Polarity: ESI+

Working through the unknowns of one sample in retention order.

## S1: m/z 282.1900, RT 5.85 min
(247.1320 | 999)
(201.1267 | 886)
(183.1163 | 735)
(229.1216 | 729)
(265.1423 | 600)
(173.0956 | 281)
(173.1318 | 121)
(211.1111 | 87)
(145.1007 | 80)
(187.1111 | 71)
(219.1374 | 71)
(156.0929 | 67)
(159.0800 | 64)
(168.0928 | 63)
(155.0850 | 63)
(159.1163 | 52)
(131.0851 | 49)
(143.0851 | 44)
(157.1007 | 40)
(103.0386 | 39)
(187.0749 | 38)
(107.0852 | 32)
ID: No annotation.

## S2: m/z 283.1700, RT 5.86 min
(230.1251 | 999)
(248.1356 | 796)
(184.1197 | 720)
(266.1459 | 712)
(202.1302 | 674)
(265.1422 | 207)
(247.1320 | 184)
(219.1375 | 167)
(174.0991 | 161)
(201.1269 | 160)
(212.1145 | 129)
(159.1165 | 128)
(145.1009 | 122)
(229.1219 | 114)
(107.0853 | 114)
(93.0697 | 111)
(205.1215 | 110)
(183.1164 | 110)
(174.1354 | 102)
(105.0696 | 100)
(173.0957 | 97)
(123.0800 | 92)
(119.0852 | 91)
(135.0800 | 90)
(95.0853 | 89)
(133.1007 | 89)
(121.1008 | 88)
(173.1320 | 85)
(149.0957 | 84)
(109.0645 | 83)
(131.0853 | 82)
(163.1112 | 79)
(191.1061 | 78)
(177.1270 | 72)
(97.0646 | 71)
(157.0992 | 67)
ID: Low-mass fragments fit 173.1320 C13H17+, 163.1112 C11H15O+, 159.1165 C12H15+, 149.0957 C10H13O+, 135.0800 C9H11O+, 131.0853 C10H11+, 123.0800 C8H11O+, 119.0852 C9H11+, 109.0645 C7H9O+, 107.0853 C8H11+, 105.0696 C8H9+, 97.0646 C6H9O+, 95.0853 C7H11+, 93.0697 C7H9+.

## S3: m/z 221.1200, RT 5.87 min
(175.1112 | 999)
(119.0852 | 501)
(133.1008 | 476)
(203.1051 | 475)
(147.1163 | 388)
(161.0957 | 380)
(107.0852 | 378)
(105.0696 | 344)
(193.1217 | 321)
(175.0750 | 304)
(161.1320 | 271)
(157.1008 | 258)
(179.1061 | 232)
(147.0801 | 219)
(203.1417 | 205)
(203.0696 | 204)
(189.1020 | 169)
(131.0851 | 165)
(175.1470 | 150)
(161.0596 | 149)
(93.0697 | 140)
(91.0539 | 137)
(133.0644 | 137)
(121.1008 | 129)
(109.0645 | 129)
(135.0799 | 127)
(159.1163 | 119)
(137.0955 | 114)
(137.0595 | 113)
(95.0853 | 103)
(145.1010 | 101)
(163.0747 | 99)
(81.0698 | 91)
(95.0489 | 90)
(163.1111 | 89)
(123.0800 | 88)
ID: Not annotated.

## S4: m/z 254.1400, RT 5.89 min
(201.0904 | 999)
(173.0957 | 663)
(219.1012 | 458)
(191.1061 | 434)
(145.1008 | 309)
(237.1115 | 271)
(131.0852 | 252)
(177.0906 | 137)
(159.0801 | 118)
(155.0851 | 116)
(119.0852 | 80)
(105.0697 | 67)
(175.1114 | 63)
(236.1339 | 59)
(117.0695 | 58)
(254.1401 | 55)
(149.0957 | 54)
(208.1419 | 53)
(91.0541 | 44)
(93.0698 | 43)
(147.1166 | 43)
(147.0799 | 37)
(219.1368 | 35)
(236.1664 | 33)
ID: Low-mass fragments fit 149.0957 C10H13O+, 131.0852 C10H11+, 119.0852 C9H11+, 117.0695 C9H9+, 105.0697 C8H9+.

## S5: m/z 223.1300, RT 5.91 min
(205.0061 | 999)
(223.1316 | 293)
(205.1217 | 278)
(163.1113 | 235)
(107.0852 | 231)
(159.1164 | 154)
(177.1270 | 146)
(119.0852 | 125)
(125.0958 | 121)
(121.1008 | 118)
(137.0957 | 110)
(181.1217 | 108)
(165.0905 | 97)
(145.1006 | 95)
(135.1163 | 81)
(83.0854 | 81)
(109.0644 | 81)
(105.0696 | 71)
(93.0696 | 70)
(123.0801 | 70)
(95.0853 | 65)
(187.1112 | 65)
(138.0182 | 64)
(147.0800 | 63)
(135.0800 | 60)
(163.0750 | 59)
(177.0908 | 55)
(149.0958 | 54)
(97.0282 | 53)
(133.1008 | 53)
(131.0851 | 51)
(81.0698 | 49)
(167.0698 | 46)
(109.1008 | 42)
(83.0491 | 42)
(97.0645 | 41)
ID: Low-mass fragments fit 149.0958 C10H13O+, 125.0958 C8H13O+, 95.0853 C7H11+, 83.0854 C6H11+.

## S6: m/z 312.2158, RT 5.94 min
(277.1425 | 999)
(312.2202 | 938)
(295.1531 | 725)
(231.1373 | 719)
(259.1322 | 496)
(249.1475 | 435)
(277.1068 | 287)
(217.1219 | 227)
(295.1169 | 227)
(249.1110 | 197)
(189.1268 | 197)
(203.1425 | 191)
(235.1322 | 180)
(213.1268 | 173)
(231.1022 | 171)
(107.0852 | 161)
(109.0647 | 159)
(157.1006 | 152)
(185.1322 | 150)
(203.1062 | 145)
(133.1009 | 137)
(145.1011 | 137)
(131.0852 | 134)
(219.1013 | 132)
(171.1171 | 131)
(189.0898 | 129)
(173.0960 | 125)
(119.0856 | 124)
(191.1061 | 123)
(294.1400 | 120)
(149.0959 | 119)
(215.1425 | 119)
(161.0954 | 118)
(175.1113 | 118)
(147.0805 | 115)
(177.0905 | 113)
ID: Low-mass fragments fit 149.0959 C10H13O+, 119.0856 C9H11+, 109.0647 C7H9O+, 107.0852 C8H11+.

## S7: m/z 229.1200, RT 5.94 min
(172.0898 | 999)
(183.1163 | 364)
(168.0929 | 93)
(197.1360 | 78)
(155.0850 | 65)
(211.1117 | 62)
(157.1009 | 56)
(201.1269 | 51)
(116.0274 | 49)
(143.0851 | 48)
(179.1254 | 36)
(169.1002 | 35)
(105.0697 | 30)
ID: Tentative composition C13H18NaO2+. Another ion of the same compound would help confirm this.

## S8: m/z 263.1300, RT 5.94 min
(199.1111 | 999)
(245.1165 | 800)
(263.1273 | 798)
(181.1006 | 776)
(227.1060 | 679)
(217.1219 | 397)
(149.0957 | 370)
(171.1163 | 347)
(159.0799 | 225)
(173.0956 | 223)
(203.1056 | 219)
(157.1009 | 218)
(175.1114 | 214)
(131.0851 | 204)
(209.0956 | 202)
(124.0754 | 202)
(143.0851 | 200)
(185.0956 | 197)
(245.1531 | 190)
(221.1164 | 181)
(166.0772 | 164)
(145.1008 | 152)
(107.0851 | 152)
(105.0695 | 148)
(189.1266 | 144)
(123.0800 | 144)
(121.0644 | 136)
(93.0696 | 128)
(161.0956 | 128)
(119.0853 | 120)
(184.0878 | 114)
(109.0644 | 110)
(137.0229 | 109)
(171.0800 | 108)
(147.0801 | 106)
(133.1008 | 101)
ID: Tentative composition C15H19O4+. Estimated probability 0.80.
Peak formulas, by exact mass: 93.0696 C7H9+; 105.0695 C8H9+; 107.0851 C8H11+; 109.0644 C7H9O+; 119.0853 C9H11+; 121.0644 C8H9O+; 123.0800 C8H11O+; 131.0851 C10H11+; 137.0229 C7H5O3+; 143.0851 C11H11+; 147.0801 C10H11O+; 149.0957 C10H13O+; 157.1009 C12H13+; 159.0799 C11H11O+; 161.0956 C11H13O+; 166.0772 C13H10+•; 171.0800 C12H11O+; 171.1163 C13H15+; 173.0956 C12H13O+; 175.1114 C12H15O+; 181.1006 C14H13+; 184.0878 C13H12O+•; 185.0956 C13H13O+; 189.1266 C13H17O+; 199.1111 C14H15O+; 203.1056 C13H15O2+; 209.0956 C15H13O+; 217.1219 C14H17O2+; 221.1164 C13H17O3+; 227.1060 C15H15O2+; 245.1165 C15H17O3+; 263.1273 C15H19O4+ (precursor)

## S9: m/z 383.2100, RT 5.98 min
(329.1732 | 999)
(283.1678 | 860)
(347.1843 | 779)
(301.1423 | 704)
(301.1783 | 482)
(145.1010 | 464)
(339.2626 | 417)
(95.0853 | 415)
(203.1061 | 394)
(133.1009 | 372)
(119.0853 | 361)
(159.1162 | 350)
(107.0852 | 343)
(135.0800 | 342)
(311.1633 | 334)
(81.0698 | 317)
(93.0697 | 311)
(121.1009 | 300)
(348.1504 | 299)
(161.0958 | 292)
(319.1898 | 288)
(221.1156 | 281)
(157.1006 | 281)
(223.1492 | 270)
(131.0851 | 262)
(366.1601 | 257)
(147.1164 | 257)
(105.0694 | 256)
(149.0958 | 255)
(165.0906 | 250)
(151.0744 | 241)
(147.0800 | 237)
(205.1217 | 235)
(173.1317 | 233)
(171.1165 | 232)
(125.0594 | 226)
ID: Low-mass fragments fit 173.1317 C13H17+, 171.1165 C13H15+, 159.1162 C12H15+, 157.1006 C12H13+, 149.0958 C10H13O+, 147.1164 C11H15+, 135.0800 C9H11O+, 131.0851 C10H11+, 125.0594 C7H9O2+, 119.0853 C9H11+, 107.0852 C8H11+, 105.0694 C8H9+, 95.0853 C7H11+, 93.0697 C7H9+, 81.0698 C6H9+.

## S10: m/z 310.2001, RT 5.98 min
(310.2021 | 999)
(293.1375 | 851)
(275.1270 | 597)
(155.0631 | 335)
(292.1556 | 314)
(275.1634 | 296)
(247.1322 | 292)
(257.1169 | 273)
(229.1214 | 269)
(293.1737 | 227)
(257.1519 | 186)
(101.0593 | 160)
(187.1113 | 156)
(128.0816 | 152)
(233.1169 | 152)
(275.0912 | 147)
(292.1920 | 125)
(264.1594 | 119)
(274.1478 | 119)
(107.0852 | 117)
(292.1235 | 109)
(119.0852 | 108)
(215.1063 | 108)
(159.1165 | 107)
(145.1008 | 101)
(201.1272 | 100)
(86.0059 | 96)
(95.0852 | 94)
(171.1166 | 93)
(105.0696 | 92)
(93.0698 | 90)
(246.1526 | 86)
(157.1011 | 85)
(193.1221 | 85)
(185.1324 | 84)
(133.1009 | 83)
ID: Tentative composition C17H28NO4+.

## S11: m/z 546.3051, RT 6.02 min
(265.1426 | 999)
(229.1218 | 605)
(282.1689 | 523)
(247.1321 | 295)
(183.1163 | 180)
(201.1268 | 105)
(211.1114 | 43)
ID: Ranked ion formulas (unconfirmed): C30H44NO8+ (95% of fragment height). Assuming C30H44NO8+: main product ions: 282.1689 C15H24NO4+, 265.1426 C15H21O4+, 247.1321 C15H19O3+, 229.1218 C15H17O2+, 211.1114 C15H15O+, 201.1268 C14H17O+, 183.1163 C14H15+.

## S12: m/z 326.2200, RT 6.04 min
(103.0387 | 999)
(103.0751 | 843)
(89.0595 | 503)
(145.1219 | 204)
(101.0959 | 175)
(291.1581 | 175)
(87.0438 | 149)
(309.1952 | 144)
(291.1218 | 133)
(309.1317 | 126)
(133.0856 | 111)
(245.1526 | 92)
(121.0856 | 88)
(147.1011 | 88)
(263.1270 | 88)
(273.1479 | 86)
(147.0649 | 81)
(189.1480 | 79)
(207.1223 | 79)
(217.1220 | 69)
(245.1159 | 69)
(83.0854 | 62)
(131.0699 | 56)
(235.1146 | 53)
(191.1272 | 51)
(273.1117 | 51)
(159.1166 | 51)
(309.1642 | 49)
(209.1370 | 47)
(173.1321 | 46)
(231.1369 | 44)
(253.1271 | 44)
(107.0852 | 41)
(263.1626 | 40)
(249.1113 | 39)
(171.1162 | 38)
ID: Low-mass fragments fit 159.1166 C12H15+, 147.1011 C7H15O3+, 145.1219 C8H17O2+, 103.0751 C5H11O2+, 103.0387 C4H7O3+, 101.0959 C6H13O+, 89.0595 C4H9O2+, 87.0438 C4H7O2+, 83.0854 C6H11+. Commonly read as 89.0595 (polyethylene glycol unit), though other structures fit.

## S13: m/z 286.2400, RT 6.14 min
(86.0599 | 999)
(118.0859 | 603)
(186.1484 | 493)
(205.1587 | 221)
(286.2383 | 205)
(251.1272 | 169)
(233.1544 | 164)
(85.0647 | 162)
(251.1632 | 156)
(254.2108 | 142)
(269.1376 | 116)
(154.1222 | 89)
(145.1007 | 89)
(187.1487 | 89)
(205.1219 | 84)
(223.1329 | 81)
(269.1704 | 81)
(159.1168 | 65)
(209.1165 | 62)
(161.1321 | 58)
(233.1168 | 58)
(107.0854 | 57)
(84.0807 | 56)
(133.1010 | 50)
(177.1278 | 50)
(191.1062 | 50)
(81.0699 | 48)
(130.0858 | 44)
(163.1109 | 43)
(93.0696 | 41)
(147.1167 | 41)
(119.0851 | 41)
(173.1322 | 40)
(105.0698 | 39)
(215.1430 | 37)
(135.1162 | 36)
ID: Low-mass fragments fit 86.0599 C4H8NO+, 85.0647 C5H9O+, 84.0807 C5H10N+.

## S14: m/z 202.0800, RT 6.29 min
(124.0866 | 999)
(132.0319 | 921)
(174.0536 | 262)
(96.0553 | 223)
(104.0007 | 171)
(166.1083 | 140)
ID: Low-mass fragments fit 124.0866 C6H10N3+, 96.0553 C4H6N3+.

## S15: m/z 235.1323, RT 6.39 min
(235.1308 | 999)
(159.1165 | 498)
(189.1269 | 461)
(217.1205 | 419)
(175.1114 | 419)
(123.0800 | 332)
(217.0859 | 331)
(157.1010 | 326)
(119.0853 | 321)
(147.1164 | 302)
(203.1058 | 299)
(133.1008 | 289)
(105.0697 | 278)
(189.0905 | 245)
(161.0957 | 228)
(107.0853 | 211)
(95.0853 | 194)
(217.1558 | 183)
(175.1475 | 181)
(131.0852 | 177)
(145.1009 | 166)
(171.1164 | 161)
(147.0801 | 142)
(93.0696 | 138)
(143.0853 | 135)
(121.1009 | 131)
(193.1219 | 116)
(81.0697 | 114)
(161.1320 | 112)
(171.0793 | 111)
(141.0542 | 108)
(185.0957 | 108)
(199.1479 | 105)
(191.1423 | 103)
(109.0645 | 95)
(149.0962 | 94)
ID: Precursor loses H2O to 217.1205, CH4O to 203.1058, CH2O2 to 189.1269, C2H4O2 to 175.1114. Low-mass fragments fit 171.1164 C13H15+, 161.1320 C12H17+, 159.1165 C12H15+, 157.1010 C12H13+, 149.0962 C10H13O+, 147.1164 C11H15+, 143.0853 C11H11+, 141.0542 C7H9O3+, 131.0852 C10H11+, 123.0800 C8H11O+, 119.0853 C9H11+, 109.0645 C7H9O+, 107.0853 C8H11+, 105.0697 C8H9+, 95.0853 C7H11+, 93.0696 C7H9+, 81.0697 C6H9+.

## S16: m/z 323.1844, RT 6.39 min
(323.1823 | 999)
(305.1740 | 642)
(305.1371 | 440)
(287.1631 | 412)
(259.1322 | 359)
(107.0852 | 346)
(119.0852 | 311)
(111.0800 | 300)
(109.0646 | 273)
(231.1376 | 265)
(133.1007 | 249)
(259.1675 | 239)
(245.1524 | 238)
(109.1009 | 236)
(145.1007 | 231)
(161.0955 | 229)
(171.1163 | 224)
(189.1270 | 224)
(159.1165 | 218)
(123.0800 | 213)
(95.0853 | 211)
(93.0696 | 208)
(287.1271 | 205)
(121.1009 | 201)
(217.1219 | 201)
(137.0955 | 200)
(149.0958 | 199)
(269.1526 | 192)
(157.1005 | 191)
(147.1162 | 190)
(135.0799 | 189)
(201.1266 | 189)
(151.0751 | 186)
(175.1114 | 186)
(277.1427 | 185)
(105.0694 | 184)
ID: Precursor loses H2O to 305.1740, 2 H2O to 287.1631, 3 H2O to 269.1526, CH2O2 + H2O to 259.1675. Low-mass fragments fit 171.1163 C13H15+, 159.1165 C12H15+, 157.1005 C12H13+, 151.0751 C9H11O2+, 149.0958 C10H13O+, 147.1162 C11H15+, 137.0955 C9H13O+, 135.0799 C9H11O+, 123.0800 C8H11O+, 119.0852 C9H11+, 111.0800 C7H11O+, 109.1009 C8H13+, 109.0646 C7H9O+, 107.0852 C8H11+, 105.0694 C8H9+, 95.0853 C7H11+, 93.0696 C7H9+.
